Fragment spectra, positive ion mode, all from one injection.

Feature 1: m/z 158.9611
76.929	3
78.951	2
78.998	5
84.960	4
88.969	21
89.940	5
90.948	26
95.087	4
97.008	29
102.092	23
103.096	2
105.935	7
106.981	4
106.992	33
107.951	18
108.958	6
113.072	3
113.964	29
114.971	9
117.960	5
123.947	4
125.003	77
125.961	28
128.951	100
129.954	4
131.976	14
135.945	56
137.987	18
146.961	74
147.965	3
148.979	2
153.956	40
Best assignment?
Reads as inorganic or metal-containing ion. Confidence 0.80. Observed at 4.0 min.

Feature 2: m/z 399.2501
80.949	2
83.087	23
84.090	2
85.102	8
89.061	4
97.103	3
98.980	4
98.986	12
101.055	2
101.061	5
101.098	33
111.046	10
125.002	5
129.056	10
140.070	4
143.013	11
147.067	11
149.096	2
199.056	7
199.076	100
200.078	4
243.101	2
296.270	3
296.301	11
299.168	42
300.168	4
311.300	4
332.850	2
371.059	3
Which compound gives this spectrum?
The ion is C18H40O7P+. Another ion of the same compound would help confirm this. Some main peaks are unassigned, so the spectrum may be mixed. Observed at 4.0 min.

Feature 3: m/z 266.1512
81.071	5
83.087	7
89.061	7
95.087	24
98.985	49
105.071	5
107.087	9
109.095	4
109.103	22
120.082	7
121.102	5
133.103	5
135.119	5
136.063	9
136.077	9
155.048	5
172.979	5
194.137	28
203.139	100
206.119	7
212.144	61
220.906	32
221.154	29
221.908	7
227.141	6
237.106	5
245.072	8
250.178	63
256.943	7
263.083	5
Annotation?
The ion is C13H25KNO2+. Another ion of the same compound would help confirm this. Observed at 4.1 min.

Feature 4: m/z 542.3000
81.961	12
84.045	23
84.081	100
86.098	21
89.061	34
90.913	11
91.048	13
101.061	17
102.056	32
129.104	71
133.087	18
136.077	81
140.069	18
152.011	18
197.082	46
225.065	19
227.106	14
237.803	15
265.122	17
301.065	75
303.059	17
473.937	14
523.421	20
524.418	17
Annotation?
Small ions: 89.061 C4H9O2+, 84.081 C5H10N+. Commonly read as 89.061 (polyethylene glycol unit), 84.081 (lysine or pipecolate immonium), though other structures fit. Observed at 4.1 min.

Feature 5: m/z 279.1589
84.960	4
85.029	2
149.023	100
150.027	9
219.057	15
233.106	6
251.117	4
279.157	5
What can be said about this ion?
Tentatively Dibutyl phthalate, CCCCOC(=O)c1ccccc1C(=O)OCCCC or a related isomer (C16H22O4, [M+H]+). Class: Benzene and substituted derivatives. Confidence 0.60. Observed at 4.1 min.
Chance of each structure for C16H22O4 [M+H]+: Dibutyl phthalate, CCCCOC(=O)c1ccccc1C(=O)OCCCC 0.60; Diisobutyl phthalate, CC(C)COC(=O)c1ccccc1C(=O)OCC(C)C 0.08; none of these 0.32

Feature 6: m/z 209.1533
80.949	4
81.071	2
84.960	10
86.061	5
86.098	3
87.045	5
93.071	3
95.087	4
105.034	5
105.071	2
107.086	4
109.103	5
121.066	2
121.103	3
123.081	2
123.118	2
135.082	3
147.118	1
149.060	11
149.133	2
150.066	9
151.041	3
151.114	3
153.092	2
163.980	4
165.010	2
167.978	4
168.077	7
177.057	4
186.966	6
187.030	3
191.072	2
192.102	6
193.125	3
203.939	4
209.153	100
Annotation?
Losses from the precursor: C2H4O2 to 149.133. Small ions: 149.133 C11H17+, 123.081 C8H11O+, 107.086 C8H11+, 105.071 C8H9+, 87.045 C4H7O2+. Observed at 4.3 min.

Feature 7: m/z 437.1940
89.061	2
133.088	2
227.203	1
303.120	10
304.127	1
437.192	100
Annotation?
Ion formula probably C24H30NaO6+. Confidence 0.79. Observed at 4.3 min.
Chance of each structure for C24H30O6 [M+Na]+: Dimethyldibenzylidene sorbitol, Cc1ccc(C2OC3COC(c4ccc(C)c(C)c4)OC3C(C(O)CO)O2)cc1C 0.30; CCc1ccc(C2OC3COC(c4ccc(CC)cc4)OC3C(C(O)CO)O2)cc1 0.08; none of these 0.62

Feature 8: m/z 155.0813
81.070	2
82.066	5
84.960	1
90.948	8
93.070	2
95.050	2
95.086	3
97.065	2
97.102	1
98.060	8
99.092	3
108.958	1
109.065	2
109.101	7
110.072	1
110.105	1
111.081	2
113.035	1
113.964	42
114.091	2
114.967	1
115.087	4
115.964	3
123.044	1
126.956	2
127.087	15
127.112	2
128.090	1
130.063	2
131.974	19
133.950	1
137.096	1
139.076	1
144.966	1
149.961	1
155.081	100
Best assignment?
Ion formula probably C7H11N2O2+. Observed at 4.3 min.

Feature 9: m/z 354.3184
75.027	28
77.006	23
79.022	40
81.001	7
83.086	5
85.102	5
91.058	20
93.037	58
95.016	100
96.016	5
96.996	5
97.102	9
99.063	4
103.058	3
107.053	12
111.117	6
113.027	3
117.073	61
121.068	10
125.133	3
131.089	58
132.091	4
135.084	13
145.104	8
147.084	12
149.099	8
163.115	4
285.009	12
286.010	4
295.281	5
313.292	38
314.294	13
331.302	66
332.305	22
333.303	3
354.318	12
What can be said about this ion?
Small ions: 111.117 C8H15+, 97.102 C7H13+, 85.102 C6H13+, 83.086 C6H11+. Observed at 4.4 min.

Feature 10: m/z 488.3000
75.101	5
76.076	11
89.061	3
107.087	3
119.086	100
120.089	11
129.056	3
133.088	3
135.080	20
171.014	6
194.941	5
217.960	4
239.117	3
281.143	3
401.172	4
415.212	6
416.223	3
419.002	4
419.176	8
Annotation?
Small ions: 119.086 C9H11+, 76.076 C3H10NO+. Observed at 4.4 min.

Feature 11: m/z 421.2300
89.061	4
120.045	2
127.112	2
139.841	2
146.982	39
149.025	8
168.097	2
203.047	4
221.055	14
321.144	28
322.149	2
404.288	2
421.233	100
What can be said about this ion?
[M+Na]+ of C18H39O7P, probably Tri(butoxyethyl)phosphate, CCCCOCCOP(=O)(OCCOCCCC)OCCOCCCC. Class: Organic phosphoric acids and derivatives. A better scan would help confirm this. Confidence 0.78. Observed at 4.4 min.
Chance of each structure for C18H39O7P [M+Na]+: Tri(butoxyethyl)phosphate, CCCCOCCOP(=O)(OCCOCCCC)OCCOCCCC 0.78; none of these 0.22

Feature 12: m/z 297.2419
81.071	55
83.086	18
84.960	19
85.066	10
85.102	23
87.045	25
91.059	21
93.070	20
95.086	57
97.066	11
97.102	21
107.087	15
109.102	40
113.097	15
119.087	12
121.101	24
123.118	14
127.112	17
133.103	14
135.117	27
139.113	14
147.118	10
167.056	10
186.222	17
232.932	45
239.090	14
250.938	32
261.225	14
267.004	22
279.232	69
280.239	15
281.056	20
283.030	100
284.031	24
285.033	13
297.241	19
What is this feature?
The ion is C18H33O3+. Observed at 4.4 min.

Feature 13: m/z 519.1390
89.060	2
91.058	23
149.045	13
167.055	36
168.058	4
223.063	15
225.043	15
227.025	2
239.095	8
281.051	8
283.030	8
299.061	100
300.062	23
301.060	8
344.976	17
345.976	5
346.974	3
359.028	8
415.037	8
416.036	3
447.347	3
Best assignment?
Reads as siloxane background ion. Confidence 0.95. Observed at 4.5 min.

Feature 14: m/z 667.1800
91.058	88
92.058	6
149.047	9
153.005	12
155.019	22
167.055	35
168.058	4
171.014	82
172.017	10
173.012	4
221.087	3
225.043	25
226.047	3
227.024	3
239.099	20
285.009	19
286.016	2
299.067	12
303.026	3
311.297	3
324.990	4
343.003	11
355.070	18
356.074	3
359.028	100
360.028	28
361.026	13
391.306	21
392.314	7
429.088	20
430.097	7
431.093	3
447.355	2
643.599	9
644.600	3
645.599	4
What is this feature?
Reads as siloxane background ion. Confidence 0.95. Observed at 4.6 min.

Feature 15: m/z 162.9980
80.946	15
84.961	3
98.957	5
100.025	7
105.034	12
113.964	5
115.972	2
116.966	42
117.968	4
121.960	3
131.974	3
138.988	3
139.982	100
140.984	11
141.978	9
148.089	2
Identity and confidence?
Reads as inorganic or metal-containing ion. Confidence 0.80. Observed at 4.6 min.

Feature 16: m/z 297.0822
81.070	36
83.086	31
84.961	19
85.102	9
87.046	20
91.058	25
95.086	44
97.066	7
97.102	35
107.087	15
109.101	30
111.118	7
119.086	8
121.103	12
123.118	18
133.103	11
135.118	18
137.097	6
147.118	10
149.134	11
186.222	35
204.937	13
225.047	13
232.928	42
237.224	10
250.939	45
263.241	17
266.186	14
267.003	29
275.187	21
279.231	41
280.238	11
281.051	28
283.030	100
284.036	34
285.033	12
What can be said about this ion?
Small ions: 95.086 C7H11+, 85.102 C6H13+, 83.086 C6H11+, 81.070 C6H9+. Observed at 4.7 min.

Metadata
MS platform: Q Exactive
Sample: run type: blank
Dataset: Soil from Forensics Body Decomposition Project
Accession: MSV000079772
